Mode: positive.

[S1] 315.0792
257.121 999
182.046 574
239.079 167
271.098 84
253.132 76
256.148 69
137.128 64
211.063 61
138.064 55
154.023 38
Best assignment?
Tentative composition C10H16N2NaO8+. A better scan would help confirm this. Much of the strong signal is not assigned to this ion. RT 3.3 min.

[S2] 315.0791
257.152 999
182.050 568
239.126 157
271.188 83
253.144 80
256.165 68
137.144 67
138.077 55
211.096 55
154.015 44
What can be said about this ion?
The ion is C10H16N2NaO8+. A better scan would help confirm this. Much of the strong signal is not assigned to this ion. RT 3.2 min.

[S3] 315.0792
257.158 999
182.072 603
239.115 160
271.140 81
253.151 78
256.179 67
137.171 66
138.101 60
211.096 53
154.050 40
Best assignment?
The ion is C10H16N2NaO8+. A better scan would help confirm this. Much of the strong signal is not assigned to this ion. RT 3.3 min.

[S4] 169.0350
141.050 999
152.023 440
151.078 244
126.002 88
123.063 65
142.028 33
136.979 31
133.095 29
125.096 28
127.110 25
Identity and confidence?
The ion is C5H5N4O3+. A better scan would help confirm this. Much of the strong signal is not assigned to this ion. RT 3.2 min.

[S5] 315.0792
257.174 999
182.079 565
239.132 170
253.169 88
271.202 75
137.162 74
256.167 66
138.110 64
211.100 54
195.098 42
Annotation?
The ion is C10H16N2NaO8+. A better scan would help confirm this. Much of the strong signal is not assigned to this ion. RT 3.2 min.

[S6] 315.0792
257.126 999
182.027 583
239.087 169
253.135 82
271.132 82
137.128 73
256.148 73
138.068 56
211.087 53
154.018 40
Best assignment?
Tentative composition C10H16N2NaO8+. A better scan would help confirm this. Much of the strong signal is not assigned to this ion. RT 3.3 min.

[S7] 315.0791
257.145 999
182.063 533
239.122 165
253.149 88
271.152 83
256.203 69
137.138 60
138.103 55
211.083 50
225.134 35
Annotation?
Tentative composition C10H16N2NaO8+. A better scan would help confirm this. Much of the strong signal is not assigned to this ion. RT 3.3 min.

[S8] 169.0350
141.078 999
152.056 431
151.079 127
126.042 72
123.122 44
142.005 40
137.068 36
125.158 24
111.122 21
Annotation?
The ion is C5H5N4O3+. A better scan would help confirm this. Much of the strong signal is not assigned to this ion. RT 3.3 min.

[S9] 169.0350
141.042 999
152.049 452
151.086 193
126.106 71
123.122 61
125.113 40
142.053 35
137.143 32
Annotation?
Likely Uric acid, O=c1[nH]c(=O)c2[nH]c(O)nc2[nH]1 (C5H4N4O3, [M+H]+). Likely class: Imidazopyrimidines. A better scan would help confirm this. (p = 0.77). RT 3.2 min.
Possible structures for C5H4N4O3 [M+H]+ (probability): Uric acid, O=c1[nH]c(=O)c2[nH]c(O)nc2[nH]1: 77%; 2,4-dihydro-1H-pyrazolo[4,3-d]pyrimidine-3,5,7-trione, O=c1[nH]c(=O)c2[nH][nH]c(=O)c2[nH]1: 3%; other: 20%
Assigned peaks: 141.042 C4H5N4O2+ loss of CO

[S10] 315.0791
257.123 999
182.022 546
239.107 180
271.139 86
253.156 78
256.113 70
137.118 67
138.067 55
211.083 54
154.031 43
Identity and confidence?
Tentative composition C10H16N2NaO8+. A better scan would help confirm this. Much of the strong signal is not assigned to this ion. RT 3.2 min.

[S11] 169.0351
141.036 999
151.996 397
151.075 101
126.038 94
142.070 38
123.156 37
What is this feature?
Tentative composition C5H5N4O3+. A better scan would help confirm this. RT 3.3 min.

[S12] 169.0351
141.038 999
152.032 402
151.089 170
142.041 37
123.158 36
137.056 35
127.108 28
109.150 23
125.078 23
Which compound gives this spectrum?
Tentative composition C5H5N4O3+. A better scan would help confirm this. RT 3.2 min.

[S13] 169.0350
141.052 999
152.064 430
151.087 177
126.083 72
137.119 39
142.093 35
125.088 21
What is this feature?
Tentative composition C5H5N4O3+. A better scan would help confirm this. Much of the strong signal is not assigned to this ion. RT 3.3 min.

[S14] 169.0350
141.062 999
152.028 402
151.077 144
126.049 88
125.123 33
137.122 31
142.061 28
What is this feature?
Tentative composition C5H5N4O3+. A better scan would help confirm this. Much of the strong signal is not assigned to this ion. RT 3.3 min.

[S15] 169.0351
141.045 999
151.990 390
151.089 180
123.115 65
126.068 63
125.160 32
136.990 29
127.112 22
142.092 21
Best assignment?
The ion is C5H5N4O3+. A better scan would help confirm this. Much of the strong signal is not assigned to this ion. RT 3.2 min.

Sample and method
Sample origin: Homo sapiens
Acquired on: LTQ Orbitrap Velos (Thermo Scientific)
Study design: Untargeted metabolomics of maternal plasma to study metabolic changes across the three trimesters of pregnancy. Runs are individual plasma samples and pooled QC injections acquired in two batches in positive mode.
Sample: material: maternal plasma
Project: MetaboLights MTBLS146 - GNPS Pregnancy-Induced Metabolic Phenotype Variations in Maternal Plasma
Keywords: Homo sapiens
